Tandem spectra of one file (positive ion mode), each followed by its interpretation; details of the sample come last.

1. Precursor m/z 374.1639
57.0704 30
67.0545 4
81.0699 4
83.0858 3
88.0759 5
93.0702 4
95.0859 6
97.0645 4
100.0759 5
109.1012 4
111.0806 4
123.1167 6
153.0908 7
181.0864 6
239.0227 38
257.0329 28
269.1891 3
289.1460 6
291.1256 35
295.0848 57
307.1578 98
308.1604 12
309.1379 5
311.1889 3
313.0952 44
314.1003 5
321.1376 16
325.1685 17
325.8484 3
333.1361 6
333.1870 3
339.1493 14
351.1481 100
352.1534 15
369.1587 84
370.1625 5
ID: Fragments with one fitting formula: 123.1167 C9H15+, 100.0759 C5H10NO+, 95.0859 C7H11+, 57.0704 C4H9+. Retention time: 3.6 min.

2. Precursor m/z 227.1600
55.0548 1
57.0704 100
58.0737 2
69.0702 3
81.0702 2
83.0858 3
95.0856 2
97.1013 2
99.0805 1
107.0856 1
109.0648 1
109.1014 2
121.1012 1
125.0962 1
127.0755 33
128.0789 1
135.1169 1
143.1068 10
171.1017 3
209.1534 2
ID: Fragments with one fitting formula: 57.0704 C4H9+. Retention time: 3.7 min.

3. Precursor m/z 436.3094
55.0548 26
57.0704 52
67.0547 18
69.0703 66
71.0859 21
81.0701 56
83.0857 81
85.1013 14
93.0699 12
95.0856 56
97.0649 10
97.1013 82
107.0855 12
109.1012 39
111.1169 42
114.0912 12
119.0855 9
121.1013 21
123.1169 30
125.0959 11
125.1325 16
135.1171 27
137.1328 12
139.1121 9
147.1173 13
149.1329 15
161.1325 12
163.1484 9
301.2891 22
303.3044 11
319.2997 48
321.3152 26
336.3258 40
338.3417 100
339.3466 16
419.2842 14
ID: Losses from the precursor: NH3 to 419.2842. Candidate ion formulas, none certain: C22H46NO5S+ 0.59. If C22H46NO5S+: main product ions: 419.2842 C22H43O5S+, 338.3417 C22H44NO+, 336.3258 C22H42NO+, 163.1484 C12H19+, 161.1325 C12H17+, 149.1329 C11H17+, 147.1173 C11H15+, 139.1121 C9H15O+, 137.1328 C10H17+, 135.1171 C10H15+, 125.1325 C9H17+, 125.0959 C8H13O+, 123.1169 C9H15+, 121.1013 C9H13+, 119.0855 C9H11+, 111.1169 C8H15+, 109.1012 C8H13+, 107.0855 C8H11+, 97.1013 C7H13+, 97.0649 C6H9O+, 95.0856 C7H11+, 93.0699 C7H9+, 85.1013 C6H13+, 83.0857 C6H11+, 81.0701 C6H9+, 71.0859 C5H11+, 69.0703 C5H9+, 67.0547 C5H7+, 57.0704 C4H9+, 55.0548 C4H7+. Retention time: 3.8 min.

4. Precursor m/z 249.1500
57.0704 29 C4H9+
67.0547 2 C5H7+
80.9482 6
81.0704 5 C6H9+
87.0440 2 C4H7O2+
93.0700 2 C7H9+
95.0855 6 C7H11+
107.0856 2 C8H11+
109.1009 9 C8H13+
119.0856 2 C9H11+
121.1014 5 C9H13+
123.1169 5 C9H15+
124.0870 5
131.0853 2 C10H11+
133.1015 5 C10H13+
135.1169 2 C10H15+
147.0805 2 C10H11O+
147.1172 2 C11H15+
161.0598 10 C10H9O2+ (loss of C5H12O)
161.1329 5 C12H17+ (loss of C3H4O3)
162.0433 12
165.0914 2 C10H13O2+ (loss of C5H8O)
175.0752 2 C11H11O2+ (loss of C4H10O)
175.1122 2 C12H15O+ (loss of C3H6O2)
178.0620 11 C10H10O3+•
189.1279 2 C13H17O+ (loss of C2H4O2)
189.1637 2
193.0861 5 C11H13O3+ (loss of C4H8)
193.1227 7 C12H17O2+ (loss of C3H4O)
203.1451 2
203.1814 2
207.1395 2
217.1232 9 C14H17O2+ (loss of CH4O)
231.1387 2 C15H19O2+ (loss of H2O)
231.1754 5
249.1488 100 precursor
ID: Ion formula probably C15H21O3+. A better scan would help confirm this. Retention time: 3.8 min.

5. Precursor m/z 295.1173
57.0704 44 C4H9+
67.0548 7 C5H7+
69.0702 12 C5H9+
81.0700 19 C6H9+
83.0857 18 C6H11+
85.0285 10 C4H5O2+
93.0699 11 C7H9+
95.0855 13 C7H11+
97.1012 12 C7H13+
101.0237 12 C4H5O3+
102.0912 8
107.0855 15 C8H11+
109.1013 9 C8H13+
119.0858 10 C9H11+
121.1015 12 C9H13+
123.0805 7 C8H11O+
123.1169 14 C9H15+
133.0649 100 C9H9O+
133.1010 15 C10H13+
135.1170 10 C10H15+
137.0600 12 C8H9O2+
147.1169 11 C11H15+
151.1122 11 C10H15O+
165.0550 9 C9H9O3+
165.1277 11 C11H17O+
175.1123 11 C12H15O+
179.1070 15 C11H15O2+
183.0652 7 C9H11O4+
193.1227 27 C12H17O2+
202.1078 8
211.1334 7 C12H19O3+ (loss of C3O3)
221.1175 28 C13H17O3+ (loss of C2H2O3)
239.1280 11 C13H19O4+ (loss of C2O2)
267.1950 17
277.1800 11
277.2161 17
ID: Ion formula probably C15H19O6+. Retention time: 3.9 min.

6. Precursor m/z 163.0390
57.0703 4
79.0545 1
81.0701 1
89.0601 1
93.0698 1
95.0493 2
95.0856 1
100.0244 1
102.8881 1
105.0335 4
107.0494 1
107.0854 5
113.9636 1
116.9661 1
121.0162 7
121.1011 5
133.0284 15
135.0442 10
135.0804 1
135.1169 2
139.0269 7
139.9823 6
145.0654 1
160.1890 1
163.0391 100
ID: C9H7O3+; most likely C9H6O3 as [M+H]+. No structure assigned. Retention time: 3.9 min.

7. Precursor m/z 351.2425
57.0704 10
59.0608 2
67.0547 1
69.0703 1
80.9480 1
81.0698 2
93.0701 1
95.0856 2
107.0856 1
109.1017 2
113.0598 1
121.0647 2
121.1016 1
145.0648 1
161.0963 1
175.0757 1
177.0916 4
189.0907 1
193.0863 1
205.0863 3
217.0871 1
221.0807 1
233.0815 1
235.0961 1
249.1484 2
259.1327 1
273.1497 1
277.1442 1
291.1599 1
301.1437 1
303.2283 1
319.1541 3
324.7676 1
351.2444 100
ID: Fragments with one fitting formula: 121.1016 C9H13+, 109.1017 C8H13+, 107.0856 C8H11+, 95.0856 C7H11+, 93.0701 C7H9+, 81.0698 C6H9+, 69.0703 C5H9+, 67.0547 C5H7+, 59.0608 C2H7N2+, 57.0704 C4H9+. Retention time: 4.1 min.

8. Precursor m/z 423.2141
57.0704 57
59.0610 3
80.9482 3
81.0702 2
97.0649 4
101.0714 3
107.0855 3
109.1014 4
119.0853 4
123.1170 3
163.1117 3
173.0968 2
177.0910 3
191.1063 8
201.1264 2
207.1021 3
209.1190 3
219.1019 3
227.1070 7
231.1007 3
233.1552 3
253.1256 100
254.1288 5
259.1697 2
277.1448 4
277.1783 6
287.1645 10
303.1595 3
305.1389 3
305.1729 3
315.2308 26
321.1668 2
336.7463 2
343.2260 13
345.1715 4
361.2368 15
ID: The ion is C24H32NaO5+. Another ion of the same compound would help confirm this. Much of the strong signal is not assigned to this ion. Retention time: 4.3 min.

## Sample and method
Source given for the study: environmental samples
Acquired on: Q Exactive
Preparation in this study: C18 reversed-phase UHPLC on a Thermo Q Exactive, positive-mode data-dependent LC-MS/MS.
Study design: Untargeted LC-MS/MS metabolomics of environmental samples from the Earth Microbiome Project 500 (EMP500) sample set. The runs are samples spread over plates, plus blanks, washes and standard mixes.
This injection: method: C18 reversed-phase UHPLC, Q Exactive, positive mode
Title: EMP 500 Metabolomics
Accession: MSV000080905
